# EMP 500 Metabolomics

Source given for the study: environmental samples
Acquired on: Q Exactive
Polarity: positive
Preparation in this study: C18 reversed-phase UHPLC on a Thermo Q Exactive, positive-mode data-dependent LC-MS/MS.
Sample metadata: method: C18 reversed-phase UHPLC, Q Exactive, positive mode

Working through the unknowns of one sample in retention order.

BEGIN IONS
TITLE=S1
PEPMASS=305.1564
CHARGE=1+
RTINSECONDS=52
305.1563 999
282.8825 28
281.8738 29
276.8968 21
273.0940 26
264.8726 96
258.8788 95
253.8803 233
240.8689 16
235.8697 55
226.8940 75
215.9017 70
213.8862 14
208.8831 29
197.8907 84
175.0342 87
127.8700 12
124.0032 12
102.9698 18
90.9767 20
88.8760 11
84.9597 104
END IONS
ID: Ion formula C12H26NaO7+; adduct and structure open. Another ion of the same compound would help confirm this.

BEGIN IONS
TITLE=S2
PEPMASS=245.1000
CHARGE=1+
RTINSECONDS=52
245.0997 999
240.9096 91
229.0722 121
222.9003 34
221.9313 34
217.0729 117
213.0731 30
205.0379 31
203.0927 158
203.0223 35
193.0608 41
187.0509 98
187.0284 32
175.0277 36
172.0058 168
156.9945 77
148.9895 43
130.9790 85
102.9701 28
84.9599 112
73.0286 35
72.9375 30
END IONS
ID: Ion formula C9H18NaO6+; adduct and structure open. Another ion of the same compound would help confirm this.

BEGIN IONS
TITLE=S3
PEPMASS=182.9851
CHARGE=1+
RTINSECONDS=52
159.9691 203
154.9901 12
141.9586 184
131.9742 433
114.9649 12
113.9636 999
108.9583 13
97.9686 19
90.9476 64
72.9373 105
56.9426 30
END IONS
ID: Reads as inorganic or metal-containing ion. Estimated probability 0.80.
